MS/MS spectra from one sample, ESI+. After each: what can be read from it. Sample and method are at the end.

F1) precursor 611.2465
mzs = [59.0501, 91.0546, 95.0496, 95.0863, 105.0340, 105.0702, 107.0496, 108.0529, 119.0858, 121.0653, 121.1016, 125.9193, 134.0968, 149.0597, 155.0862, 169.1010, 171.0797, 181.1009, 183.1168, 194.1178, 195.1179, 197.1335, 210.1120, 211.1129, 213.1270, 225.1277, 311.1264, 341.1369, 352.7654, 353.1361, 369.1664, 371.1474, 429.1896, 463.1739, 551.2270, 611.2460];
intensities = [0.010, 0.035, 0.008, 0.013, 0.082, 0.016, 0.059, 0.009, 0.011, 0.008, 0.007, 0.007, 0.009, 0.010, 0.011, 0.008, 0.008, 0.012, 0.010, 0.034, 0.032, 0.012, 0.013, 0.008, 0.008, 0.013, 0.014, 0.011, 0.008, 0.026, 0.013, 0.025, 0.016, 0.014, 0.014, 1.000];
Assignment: C31H40NaO11+; most likely C31H40O11 as [M+Na]+. No structure assigned. Class: Prenol lipids. Confidence 0.99. CE 27.5.
Structure candidates for C31H40O11 [M+Na]+, most likely first: 9-Deacetyltaxayuntin E, CC(=O)OC1CC2OCC2(OC(C)=O)C2C(OC(=O)c3ccccc3)C3(C(C)(C)O)CC(O)C(C)=C3C(O)C(O)C12C: 0.06 | Taxumairol K, CC(=O)OC1C2C3(OC(C)=O)COC3CC(O)C2(C)C(OC(=O)c2ccccc2)C(O)C2=C(C)C(O)CC21C(C)(C)O: 0.06 | 9-Dihydrobaccatin III, CC(=O)OC1C2=C(C)C(O)CC(O)(C(OC(=O)c3ccccc3)C3C4(OC(C)=O)COC4CC(O)C3(C)C1O)C2(C)C: 0.04 | CC(=O)OC1CC2OCC2(OC(C)=O)C2C(OC(=O)c3ccccc3)C3(O)CC(O)=C(C)C(C(O)C(O)C12C)C3(C)C: 0.04 | none of these: 0.80
Peak assignments: 59.0501 C3H7O+ | 91.0546 C7H7+ | 95.0496 C6H7O+ | 95.0863 C7H11+ | 105.0340 C7H5O+ | 105.0702 C8H9+ | 107.0496 C7H7O+ | 119.0858 C9H11+ | 121.0653 C8H9O+ | 121.1016 C9H13+ | 149.0597 C9H9O2+ | 155.0862 C12H11+ | 169.1010 C13H13+ | 171.0797 C12H11O+ | 181.1009 C14H13+ | 183.1168 C14H15+ | 195.1179 C15H15+ | 197.1335 C15H17+ | 211.1129 C15H15O+ | 213.1270 C15H17O+ | 225.1277 C16H17O+ | 311.1264 C17H20NaO4+ | 341.1369 C18H22NaO5+ | 353.1361 C19H22NaO5+ | 369.1664 C20H26NaO5+ | 371.1474 C19H24NaO6+ | 429.1896 C22H30NaO7+ (C9H10O4 lost) | 463.1739 C25H28NaO7+ (C6H12O4 lost) | 611.2460 precursor

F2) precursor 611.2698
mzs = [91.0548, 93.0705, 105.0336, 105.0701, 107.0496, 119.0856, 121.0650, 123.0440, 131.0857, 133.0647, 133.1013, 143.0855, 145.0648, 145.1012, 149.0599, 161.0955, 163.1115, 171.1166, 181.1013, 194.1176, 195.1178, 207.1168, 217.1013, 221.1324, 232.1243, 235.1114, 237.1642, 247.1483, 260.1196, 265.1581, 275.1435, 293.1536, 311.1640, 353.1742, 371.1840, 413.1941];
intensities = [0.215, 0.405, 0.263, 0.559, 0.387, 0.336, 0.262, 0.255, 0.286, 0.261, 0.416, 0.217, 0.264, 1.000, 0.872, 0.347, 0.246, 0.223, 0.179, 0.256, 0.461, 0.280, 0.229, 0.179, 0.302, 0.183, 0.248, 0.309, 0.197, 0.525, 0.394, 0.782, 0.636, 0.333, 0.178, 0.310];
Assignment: C30H43O13+; most likely C30H42O13 as [M+H]+. No structure assigned. Confidence 0.77. CE 27.5.
Peak assignments: 91.0548 C7H7+ | 93.0705 C7H9+ | 105.0336 C7H5O+ | 105.0701 C8H9+ | 107.0496 C7H7O+ | 119.0856 C9H11+ | 121.0650 C8H9O+ | 123.0440 C7H7O2+ | 131.0857 C10H11+ | 133.0647 C9H9O+ | 133.1013 C10H13+ | 143.0855 C11H11+ | 145.0648 C10H9O+ | 145.1012 C11H13+ | 149.0599 C9H9O2+ | 161.0955 C11H13O+ | 163.1115 C11H15O+ | 171.1166 C13H15+ | 181.1013 C14H13+ | 195.1178 C15H15+ | 207.1168 C16H15+ | 217.1013 C17H13+ | 221.1324 C17H17+ | 232.1243 C18H16+• | 235.1114 C17H15O+ | 237.1642 C18H21+ | 247.1483 C19H19+ | 260.1196 C19H16O+• | 265.1581 C19H21O+ | 275.1435 C20H19O+ | 293.1536 C20H21O2+ | 311.1640 C20H23O3+ | 353.1742 C22H25O4+

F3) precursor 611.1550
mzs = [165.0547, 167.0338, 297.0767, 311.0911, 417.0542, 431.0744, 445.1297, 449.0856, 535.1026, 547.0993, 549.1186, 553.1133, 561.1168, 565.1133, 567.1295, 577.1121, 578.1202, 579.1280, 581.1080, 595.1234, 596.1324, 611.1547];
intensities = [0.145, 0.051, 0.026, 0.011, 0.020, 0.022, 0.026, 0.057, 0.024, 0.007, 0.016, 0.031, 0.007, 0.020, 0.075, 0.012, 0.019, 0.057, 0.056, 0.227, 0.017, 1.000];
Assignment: C34H27O11+; most likely C34H26O11 as [M+H]+. No structure assigned. Confidence 0.87. CE 27.5.
Peak assignments: 165.0547 C9H9O3+ | 167.0338 C8H7O4+ | 297.0767 C17H13O5+ | 311.0911 C18H15O5+ | 445.1297 C26H21O7+ (C8H6O4 lost) | 535.1026 C31H19O9+ (C3H8O2 lost) | 549.1186 C32H21O9+ (C2H6O2 lost) | 553.1133 C31H21O10+ (C3H6O lost) | 565.1133 C32H21O10+ (C2H6O lost) | 567.1295 C32H23O10+ (C2H4O lost) | 577.1121 C33H21O10+ (CH6O lost) | 579.1280 C33H23O10+ (CH4O lost) | 581.1080 C32H21O11+ (C2H6 lost) | 595.1234 C33H23O11+ (CH4 lost) | 611.1547 precursor

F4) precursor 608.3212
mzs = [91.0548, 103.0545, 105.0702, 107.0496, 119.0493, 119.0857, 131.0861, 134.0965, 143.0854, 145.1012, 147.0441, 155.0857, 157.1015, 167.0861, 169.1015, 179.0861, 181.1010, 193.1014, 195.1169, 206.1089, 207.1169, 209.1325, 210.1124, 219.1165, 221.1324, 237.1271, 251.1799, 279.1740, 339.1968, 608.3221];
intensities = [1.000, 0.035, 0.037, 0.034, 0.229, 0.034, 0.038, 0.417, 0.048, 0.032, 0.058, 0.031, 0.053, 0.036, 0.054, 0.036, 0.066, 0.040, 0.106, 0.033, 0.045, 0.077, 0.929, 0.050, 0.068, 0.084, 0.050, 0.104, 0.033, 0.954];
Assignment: C35H46NO8+; most likely C35H45NO8 as [M+H]+. No structure assigned. Confidence 0.85. CE 27.5.
Peak assignments: 91.0548 C7H7+ | 119.0493 C8H7O+ | 134.0965 C9H12N+ | 143.0854 C11H11+ | 147.0441 C9H7O2+ | 157.1015 C12H13+ | 169.1015 C13H13+ | 181.1010 C14H13+ | 193.1014 C15H13+ | 195.1169 C15H15+ | 207.1169 C16H15+ | 209.1325 C16H17+ | 210.1124 C11H16NO3+ | 219.1165 C17H15+ | 221.1324 C17H17+ | 237.1271 C17H17O+ | 251.1799 C19H23+ | 279.1740 C20H23O+ | 608.3221 precursor

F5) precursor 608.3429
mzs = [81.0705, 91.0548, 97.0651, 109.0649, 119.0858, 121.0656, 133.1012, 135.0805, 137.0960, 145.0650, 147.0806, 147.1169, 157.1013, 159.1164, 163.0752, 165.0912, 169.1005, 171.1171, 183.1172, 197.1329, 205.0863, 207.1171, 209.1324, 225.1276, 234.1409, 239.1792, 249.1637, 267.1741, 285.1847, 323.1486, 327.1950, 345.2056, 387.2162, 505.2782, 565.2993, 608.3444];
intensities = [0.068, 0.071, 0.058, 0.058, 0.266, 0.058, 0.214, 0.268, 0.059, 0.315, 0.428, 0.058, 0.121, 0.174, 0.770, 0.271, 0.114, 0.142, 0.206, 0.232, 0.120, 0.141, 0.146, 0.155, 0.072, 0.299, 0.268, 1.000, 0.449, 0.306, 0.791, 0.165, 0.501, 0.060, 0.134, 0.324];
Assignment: Tentative composition C32H50NO10+. Confidence 0.89. CE 27.5.
Peak assignments: 81.0705 C6H9+ | 91.0548 C7H7+ | 97.0651 C6H9O+ | 109.0649 C7H9O+ | 119.0858 C9H11+ | 121.0656 C8H9O+ | 133.1012 C10H13+ | 135.0805 C9H11O+ | 137.0960 C9H13O+ | 145.0650 C10H9O+ | 147.0806 C10H11O+ | 147.1169 C11H15+ | 157.1013 C12H13+ | 159.1164 C12H15+ | 163.0752 C10H11O2+ | 165.0912 C10H13O2+ | 169.1005 C13H13+ | 171.1171 C13H15+ | 183.1172 C14H15+ | 197.1329 C15H17+ | 205.0863 C12H13O3+ | 207.1171 C16H15+ | 209.1324 C16H17+ | 225.1276 C16H17O+ | 239.1792 C18H23+ | 249.1637 C19H21+ | 267.1741 C19H23O+ | 285.1847 C19H25O2+ | 323.1486 C17H23O6+ | 327.1950 C21H27O3+ | 345.2056 C21H29O4+ | 387.2162 C23H31O5+ | 608.3444 precursor

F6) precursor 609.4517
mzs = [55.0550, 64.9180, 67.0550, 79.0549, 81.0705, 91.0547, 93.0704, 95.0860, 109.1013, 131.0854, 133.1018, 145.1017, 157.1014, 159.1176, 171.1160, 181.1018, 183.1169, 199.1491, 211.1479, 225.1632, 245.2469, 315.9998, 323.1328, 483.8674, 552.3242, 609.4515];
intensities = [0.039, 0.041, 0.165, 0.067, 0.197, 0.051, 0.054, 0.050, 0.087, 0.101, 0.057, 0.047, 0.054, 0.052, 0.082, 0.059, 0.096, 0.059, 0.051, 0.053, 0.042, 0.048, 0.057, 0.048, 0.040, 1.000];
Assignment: C39H61O5+; most likely C39H60O5 as [M+H]+. No structure assigned. Confidence 0.71. CE 27.5.
Peak assignments: 55.0550 C4H7+ | 67.0550 C5H7+ | 79.0549 C6H7+ | 81.0705 C6H9+ | 91.0547 C7H7+ | 93.0704 C7H9+ | 95.0860 C7H11+ | 109.1013 C8H13+ | 131.0854 C10H11+ | 133.1018 C10H13+ | 145.1017 C11H13+ | 157.1014 C12H13+ | 159.1176 C12H15+ | 171.1160 C13H15+ | 181.1018 C14H13+ | 183.1169 C14H15+ | 199.1491 C15H19+ | 211.1479 C16H19+ | 225.1632 C17H21+ | 245.2469 C15H33O2+ | 609.4515 precursor

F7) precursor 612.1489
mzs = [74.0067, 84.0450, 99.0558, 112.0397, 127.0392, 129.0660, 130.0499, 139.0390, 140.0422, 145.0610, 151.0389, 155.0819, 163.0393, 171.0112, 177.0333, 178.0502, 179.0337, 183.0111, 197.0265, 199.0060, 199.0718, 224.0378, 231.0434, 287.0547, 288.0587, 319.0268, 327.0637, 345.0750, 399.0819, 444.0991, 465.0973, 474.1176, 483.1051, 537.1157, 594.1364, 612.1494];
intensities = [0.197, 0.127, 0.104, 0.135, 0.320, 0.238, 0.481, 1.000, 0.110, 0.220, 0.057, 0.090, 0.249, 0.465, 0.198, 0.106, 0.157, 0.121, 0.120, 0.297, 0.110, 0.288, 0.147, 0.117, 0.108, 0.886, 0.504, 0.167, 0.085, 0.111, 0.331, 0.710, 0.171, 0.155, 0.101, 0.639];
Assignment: Low-mass fragments fit 155.0819 C7H11N2O2+, 145.0610 C5H9N2O3+, 139.0390 C7H7O3+, 130.0499 C5H8NO3+, 129.0660 C5H9N2O2+, 127.0392 C6H7O3+, 112.0397 C5H6NO2+, 99.0558 C4H7N2O+. CE 27.5.

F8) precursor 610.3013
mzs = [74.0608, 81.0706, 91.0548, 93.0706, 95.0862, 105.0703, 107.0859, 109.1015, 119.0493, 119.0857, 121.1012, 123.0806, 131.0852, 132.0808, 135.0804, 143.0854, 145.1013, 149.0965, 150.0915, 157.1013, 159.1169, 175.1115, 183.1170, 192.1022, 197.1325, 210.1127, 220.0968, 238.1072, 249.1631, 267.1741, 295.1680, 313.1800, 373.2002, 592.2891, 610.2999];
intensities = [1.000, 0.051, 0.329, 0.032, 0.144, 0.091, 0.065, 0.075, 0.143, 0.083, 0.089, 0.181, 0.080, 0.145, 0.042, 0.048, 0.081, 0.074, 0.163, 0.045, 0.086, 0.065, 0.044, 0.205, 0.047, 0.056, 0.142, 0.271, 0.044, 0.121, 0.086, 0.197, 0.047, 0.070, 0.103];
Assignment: Low-mass fragments fit 159.1169 C12H15+, 150.0915 C9H12NO+, 149.0965 C10H13O+, 145.1013 C11H13+, 132.0808 C9H10N+, 131.0852 C10H11+, 123.0806 C8H11O+, 121.1012 C9H13+, 119.0857 C9H11+, 109.1015 C8H13+, 107.0859 C8H11+, 105.0703 C8H9+, 91.0548 C7H7+. CE 27.5.

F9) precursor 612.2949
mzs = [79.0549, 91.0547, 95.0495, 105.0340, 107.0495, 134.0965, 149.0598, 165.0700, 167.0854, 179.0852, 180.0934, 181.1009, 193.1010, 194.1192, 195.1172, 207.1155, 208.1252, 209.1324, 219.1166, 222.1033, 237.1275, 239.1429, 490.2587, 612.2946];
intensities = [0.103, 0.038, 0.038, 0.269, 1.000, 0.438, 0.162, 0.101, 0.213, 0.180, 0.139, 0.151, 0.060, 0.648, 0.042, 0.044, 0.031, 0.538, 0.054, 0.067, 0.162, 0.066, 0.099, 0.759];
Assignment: Low-mass fragments fit 134.0965 C9H12N+, 107.0495 C7H7O+. CE 27.5.

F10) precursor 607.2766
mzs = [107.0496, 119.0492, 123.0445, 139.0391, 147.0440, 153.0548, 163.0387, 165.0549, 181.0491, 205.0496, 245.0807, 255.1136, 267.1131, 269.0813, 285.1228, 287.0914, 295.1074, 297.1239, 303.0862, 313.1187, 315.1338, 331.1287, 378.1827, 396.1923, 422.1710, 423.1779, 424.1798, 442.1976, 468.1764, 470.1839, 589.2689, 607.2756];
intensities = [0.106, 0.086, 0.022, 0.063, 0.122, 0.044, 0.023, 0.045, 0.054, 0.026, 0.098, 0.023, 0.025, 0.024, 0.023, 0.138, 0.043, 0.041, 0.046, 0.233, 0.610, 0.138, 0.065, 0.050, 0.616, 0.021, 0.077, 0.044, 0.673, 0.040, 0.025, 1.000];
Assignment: Tentative composition C32H39N4O8+. Confidence 0.51. CE 27.5.
Peak assignments: 107.0496 C7H7O+ | 119.0492 C8H7O+ | 139.0391 C7H7O3+ | 147.0440 C9H7O2+ | 153.0548 C8H9O3+ | 165.0549 C9H9O3+ | 181.0491 C9H9O4+ | 245.0807 C14H13O4+ | 287.0914 C16H15O5+ | 295.1074 C17H15N2O3+ | 297.1239 C17H17N2O3+ | 303.0862 C16H15O6+ | 313.1187 C17H17N2O4+ | 315.1338 C17H19N2O4+ | 331.1287 C17H19N2O5+ | 396.1923 C22H26N3O4+ | 422.1710 C23H24N3O5+ (C9H15NO3 lost) | 442.1976 C23H28N3O6+ (C9H11NO2 lost) | 468.1764 C24H26N3O7+ (C8H13NO lost) | 607.2756 precursor

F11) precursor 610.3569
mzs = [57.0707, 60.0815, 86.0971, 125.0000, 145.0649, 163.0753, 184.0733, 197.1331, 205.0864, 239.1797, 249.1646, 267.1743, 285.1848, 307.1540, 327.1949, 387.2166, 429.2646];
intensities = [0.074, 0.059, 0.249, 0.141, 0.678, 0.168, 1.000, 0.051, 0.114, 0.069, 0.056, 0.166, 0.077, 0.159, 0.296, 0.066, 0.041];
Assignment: Formula candidates: C32H52NO10+ 0.15; C30H53NNaO10+ 0.11. CE 27.5.

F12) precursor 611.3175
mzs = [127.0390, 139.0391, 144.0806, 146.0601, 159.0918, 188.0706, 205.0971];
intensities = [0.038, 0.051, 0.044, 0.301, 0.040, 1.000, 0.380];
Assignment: Low-mass fragments fit 139.0391 C7H7O3+. Formula candidates: C30H47N2O11+ 0.49. CE 27.5.

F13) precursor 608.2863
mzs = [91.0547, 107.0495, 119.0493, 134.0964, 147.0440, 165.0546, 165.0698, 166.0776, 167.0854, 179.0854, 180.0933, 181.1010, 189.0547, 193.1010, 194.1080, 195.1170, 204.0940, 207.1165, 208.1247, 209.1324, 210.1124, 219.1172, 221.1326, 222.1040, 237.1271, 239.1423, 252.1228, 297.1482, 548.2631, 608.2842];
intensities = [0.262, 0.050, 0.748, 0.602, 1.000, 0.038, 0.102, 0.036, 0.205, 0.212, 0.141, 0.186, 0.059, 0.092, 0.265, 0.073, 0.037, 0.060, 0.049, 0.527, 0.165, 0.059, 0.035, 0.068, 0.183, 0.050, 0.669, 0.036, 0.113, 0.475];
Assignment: Low-mass fragments fit 134.0964 C9H12N+, 91.0547 C7H7+. Formula candidates: C34H42NO9+ 0.31. CE 27.5.

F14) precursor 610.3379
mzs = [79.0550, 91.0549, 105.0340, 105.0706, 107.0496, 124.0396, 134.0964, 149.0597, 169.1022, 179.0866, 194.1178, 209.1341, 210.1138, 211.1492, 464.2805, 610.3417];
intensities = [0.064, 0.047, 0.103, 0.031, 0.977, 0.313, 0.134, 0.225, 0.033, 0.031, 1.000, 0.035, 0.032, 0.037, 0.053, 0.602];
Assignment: Low-mass fragments fit 134.0964 C9H12N+, 124.0396 C6H6NO2+, 107.0496 C7H7O+. CE 27.5.

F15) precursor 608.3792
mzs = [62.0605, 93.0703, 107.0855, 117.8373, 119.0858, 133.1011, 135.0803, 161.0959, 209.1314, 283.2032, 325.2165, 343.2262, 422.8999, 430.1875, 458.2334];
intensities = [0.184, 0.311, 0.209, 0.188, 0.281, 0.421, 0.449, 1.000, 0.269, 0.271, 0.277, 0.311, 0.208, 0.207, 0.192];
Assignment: Tentative composition C33H54NO9+. Confidence 0.63. CE 27.5.
Peak assignments: 62.0605 C2H8NO+ | 93.0703 C7H9+ | 107.0855 C8H11+ | 119.0858 C9H11+ | 133.1011 C10H13+ | 135.0803 C9H11O+ | 161.0959 C11H13O+ | 325.2165 C22H29O2+ | 343.2262 C22H31O3+

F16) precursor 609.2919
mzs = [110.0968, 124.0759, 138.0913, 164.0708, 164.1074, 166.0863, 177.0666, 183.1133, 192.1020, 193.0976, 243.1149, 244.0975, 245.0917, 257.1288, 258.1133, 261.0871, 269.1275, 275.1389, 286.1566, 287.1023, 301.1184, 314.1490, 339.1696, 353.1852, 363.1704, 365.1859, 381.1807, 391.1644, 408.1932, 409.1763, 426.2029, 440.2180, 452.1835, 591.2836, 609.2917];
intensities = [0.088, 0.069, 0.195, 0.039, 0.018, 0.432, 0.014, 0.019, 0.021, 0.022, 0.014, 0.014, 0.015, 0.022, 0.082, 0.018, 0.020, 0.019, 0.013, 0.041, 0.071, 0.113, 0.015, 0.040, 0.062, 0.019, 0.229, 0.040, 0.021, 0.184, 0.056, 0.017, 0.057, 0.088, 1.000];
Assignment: Low-mass fragments fit 166.0863 C9H12NO2+, 138.0913 C8H12NO+, 124.0759 C7H10NO+, 110.0968 C7H12N+. Formula candidates: C32H41N4O8+ 0.31. CE 27.5.

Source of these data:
Study organism: Taxus wallichiana var. chinensis
MS platform: Q Exactive
Project: Reference metabolome of Taxus wallichiana var. chinensis, several tissues, redundant spectra removed
